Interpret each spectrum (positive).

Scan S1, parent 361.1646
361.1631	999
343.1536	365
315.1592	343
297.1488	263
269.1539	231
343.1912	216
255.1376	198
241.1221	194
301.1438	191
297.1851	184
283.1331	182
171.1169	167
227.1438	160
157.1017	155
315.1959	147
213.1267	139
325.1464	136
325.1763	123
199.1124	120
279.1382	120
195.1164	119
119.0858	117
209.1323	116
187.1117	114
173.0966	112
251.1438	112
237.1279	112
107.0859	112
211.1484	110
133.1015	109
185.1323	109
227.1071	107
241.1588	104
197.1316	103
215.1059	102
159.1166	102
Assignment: Losses from the precursor: CH2O2 to 315.1592, C2H4O2 to 301.1438, CH2O2 + H2O to 297.1488, C6H10O5 to 199.1124. Small ions: 171.1169 C13H15+, 157.1017 C12H13+, 119.0858 C9H11+. No confident formula. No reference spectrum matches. tR 446 s.

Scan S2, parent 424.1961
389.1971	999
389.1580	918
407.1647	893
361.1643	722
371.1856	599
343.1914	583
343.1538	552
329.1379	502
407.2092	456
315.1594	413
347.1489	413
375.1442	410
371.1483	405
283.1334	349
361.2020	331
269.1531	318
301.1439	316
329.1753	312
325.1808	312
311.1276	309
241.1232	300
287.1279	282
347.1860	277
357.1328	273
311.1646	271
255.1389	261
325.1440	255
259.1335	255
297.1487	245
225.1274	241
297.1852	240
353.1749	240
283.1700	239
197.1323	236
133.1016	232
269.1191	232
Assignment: Main product ions: 361.1643 C20H25O6+, 343.1538 C20H23O5+, 315.1594 C19H23O4+. Ion C21H30NO8+, likely [M+NH4]+ of C21H26O8; structure open. Estimated probability 0.92. tR 435 s.

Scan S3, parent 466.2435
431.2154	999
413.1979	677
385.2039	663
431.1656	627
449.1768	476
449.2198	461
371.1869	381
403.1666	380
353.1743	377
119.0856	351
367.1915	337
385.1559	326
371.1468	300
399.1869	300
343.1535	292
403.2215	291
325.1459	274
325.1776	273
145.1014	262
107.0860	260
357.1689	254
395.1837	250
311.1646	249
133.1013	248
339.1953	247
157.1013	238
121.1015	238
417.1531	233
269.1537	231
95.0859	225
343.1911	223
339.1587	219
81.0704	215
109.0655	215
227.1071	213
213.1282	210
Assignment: Losses from the precursor: NH3 to 449.2198. Fragment formulas: 449.2198 C24H33O8+, 413.1979 C24H29O6+. Ion formula C24H36NO8+; adduct and structure open. Estimated probability 0.99. tR 442 s.

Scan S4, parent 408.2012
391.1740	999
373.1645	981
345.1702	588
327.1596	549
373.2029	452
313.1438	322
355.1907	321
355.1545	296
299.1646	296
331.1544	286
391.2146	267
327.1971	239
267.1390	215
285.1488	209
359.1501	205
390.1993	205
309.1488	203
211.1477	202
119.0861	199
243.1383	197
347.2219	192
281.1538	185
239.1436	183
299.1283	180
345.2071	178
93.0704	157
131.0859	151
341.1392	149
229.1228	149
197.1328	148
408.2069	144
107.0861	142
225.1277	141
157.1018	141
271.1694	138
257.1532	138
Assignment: Losses from the precursor: H2O + NH3 to 373.1645. Assigned ions: 373.1645 C21H25O6+, 345.1702 C20H25O5+, 327.1596 C20H23O4+, 313.1438 C19H21O4+. Ion C21H30NO7+, likely [M+NH4]+ of C21H26O7; structure open. Estimated probability 0.94. tR 439 s.

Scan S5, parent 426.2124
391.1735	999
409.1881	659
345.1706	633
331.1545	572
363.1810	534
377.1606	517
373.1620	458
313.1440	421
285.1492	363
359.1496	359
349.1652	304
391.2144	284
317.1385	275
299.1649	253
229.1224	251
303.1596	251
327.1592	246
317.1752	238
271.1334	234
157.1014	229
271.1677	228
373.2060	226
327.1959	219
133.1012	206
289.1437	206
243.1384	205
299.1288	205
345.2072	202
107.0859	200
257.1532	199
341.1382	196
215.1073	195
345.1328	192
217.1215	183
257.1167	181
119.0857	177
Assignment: Losses from the precursor: NH3 to 409.1881. Assigned ions: 409.1881 C21H29O8+, 345.1706 C20H25O5+. Ion C21H32NO8+, likely [M+NH4]+ of C21H28O8; structure open. Estimated probability 0.98. tR 444 s.

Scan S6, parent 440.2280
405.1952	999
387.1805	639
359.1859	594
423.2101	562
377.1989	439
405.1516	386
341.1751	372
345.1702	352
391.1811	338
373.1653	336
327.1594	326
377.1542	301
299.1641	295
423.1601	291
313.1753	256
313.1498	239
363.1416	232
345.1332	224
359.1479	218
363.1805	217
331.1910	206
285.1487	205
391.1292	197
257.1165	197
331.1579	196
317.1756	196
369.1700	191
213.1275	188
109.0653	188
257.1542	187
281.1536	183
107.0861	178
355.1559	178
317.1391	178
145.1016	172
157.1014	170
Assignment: Peaks explained: 387.1805 C22H27O6+, 359.1859 C21H27O5+. Ion formula C22H34NO8+; adduct and structure open. Estimated probability 1.00. tR 443 s.

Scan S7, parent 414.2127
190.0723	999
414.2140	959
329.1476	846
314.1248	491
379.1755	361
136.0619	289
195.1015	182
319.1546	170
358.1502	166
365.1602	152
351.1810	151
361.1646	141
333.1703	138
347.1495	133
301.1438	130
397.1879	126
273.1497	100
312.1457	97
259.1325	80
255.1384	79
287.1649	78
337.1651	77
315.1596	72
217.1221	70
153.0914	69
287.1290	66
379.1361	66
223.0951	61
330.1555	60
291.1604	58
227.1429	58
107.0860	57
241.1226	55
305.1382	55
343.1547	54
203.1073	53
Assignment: Losses from the precursor: NH3 to 397.1879, C4H8 to 358.1502. Tentative composition C20H32NO8+. A better scan would help confirm this. Estimated probability 0.85. tR 445 s.

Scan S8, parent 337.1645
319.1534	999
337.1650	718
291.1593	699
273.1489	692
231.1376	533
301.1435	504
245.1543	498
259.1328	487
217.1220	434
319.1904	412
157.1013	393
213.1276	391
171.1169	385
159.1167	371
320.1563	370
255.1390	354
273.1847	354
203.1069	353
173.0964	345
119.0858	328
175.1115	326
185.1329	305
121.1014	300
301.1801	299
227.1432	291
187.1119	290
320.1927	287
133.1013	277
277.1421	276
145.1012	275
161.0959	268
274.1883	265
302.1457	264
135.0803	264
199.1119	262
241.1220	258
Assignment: Losses from the precursor: 2 H2O to 301.1435, CH2O2 to 291.1593, CH2O2 + H2O to 273.1489, C6H12O6 to 157.1013. Assigned ions: 301.1435 C18H21O4+, 291.1593 C17H23O4+, 273.1489 C17H21O3+, 245.1543 C16H21O2+. Ion C18H25O6+, likely [M+H]+ of C18H24O6; structure open. Estimated probability 0.97. tR 441 s.

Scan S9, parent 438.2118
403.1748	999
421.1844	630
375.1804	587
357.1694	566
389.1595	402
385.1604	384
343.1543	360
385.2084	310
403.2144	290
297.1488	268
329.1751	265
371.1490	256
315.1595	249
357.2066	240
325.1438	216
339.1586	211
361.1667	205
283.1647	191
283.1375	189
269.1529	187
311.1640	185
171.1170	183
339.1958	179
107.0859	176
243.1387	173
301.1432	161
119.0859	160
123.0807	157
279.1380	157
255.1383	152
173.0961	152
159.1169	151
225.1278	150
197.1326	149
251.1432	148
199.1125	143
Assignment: Assigned ions: 389.1595 C21H25O7+, 375.1804 C21H27O6+, 357.1694 C21H25O5+, 343.1543 C20H23O5+. Ion C22H32NO8+, likely [M+NH4]+ of C22H28O8; structure open. Estimated probability 0.97. tR 437 s.

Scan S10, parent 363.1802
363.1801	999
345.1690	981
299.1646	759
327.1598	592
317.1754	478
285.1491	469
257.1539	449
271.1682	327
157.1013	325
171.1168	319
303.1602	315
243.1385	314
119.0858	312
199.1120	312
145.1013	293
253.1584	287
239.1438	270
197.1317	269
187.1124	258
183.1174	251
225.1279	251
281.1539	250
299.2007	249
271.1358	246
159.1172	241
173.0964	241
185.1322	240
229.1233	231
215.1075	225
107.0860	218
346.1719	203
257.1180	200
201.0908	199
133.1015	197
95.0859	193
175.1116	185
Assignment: Losses from the precursor: 2 H2O to 327.1598, CH2O2 to 317.1754, C2H4O2 to 303.1602, CH2O2 + H2O to 299.1646. Peaks explained: 327.1598 C20H23O4+, 317.1754 C19H25O4+, 299.1646 C19H23O3+, 285.1491 C18H21O3+. Ion C20H27O6+, likely [M+H]+ of C20H26O6; structure open. Estimated probability 0.92. tR 450 s.

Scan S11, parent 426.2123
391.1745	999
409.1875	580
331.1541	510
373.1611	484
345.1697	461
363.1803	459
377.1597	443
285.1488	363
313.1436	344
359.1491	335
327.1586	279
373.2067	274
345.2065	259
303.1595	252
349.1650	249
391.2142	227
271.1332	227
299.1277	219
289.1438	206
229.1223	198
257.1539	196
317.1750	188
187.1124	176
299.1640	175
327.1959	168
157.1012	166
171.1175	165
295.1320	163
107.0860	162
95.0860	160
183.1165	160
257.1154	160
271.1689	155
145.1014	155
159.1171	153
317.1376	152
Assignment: Losses from the precursor: NH3 to 409.1875. Fragment formulas: 409.1875 C21H29O8+, 377.1597 C20H25O7+, 363.1803 C20H27O6+, 345.1697 C20H25O5+, 331.1541 C19H23O5+, 285.1488 C18H21O3+. Ion C21H32NO8+, likely [M+NH4]+ of C21H28O8; structure open. Estimated probability 0.98. tR 450 s.

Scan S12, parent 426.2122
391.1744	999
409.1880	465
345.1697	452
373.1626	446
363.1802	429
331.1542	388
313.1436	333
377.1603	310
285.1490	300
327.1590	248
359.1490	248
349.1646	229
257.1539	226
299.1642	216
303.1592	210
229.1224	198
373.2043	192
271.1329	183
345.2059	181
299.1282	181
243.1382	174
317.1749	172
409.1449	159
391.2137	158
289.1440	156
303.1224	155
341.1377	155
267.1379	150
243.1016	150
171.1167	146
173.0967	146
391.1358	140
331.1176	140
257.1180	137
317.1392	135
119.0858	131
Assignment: Losses from the precursor: NH3 to 409.1880. Assigned ions: 409.1880 C21H29O8+, 345.1697 C20H25O5+. Ion C21H32NO8+, likely [M+NH4]+ of C21H28O8; structure open. Estimated probability 0.94. tR 438 s.

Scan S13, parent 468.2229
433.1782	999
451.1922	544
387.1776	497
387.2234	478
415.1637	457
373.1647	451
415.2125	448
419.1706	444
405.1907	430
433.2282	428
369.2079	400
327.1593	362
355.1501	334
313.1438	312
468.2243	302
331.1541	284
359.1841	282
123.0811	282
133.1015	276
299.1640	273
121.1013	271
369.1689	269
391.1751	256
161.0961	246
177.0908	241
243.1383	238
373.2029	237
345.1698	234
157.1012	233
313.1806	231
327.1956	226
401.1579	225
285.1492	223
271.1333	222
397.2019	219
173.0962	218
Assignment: Ion C23H34NO9+, likely [M+NH4]+ of C23H30O9; structure open. A better scan would help confirm this. Estimated probability 0.93. tR 441 s.

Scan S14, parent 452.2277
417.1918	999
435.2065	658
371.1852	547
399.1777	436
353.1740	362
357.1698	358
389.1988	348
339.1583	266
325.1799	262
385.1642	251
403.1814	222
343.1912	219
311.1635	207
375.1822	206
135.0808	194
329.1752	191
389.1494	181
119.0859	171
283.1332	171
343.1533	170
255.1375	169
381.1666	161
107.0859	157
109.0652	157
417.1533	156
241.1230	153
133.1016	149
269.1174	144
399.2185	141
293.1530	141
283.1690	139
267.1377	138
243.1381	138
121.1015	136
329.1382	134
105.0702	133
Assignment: Losses from the precursor: H2O + NH3 to 417.1918. Main product ions: 417.1918 C23H29O7+, 371.1852 C22H27O5+, 357.1698 C21H25O5+, 325.1799 C21H25O3+. Ion C23H34NO8+, likely [M+NH4]+ of C23H30O8; structure open. tR 443 s.

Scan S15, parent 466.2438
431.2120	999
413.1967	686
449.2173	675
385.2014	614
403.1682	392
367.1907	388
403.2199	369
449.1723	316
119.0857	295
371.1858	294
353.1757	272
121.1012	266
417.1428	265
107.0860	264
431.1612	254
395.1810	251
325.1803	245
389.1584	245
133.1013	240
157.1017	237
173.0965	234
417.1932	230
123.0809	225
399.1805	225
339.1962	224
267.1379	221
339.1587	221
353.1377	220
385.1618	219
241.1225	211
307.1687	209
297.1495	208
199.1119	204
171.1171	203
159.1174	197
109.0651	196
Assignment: Main product ions: 449.2173 C24H33O8+, 413.1967 C24H29O6+. Ion formula C24H36NO8+; adduct and structure open. Estimated probability 1.00. tR 451 s.

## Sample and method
Source given for the study: environmental samples
MS platform: Q Exactive
Preparation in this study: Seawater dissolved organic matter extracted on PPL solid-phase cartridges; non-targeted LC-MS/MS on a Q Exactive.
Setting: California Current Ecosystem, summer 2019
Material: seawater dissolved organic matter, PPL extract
Extract: PPL solid-phase extraction
Study: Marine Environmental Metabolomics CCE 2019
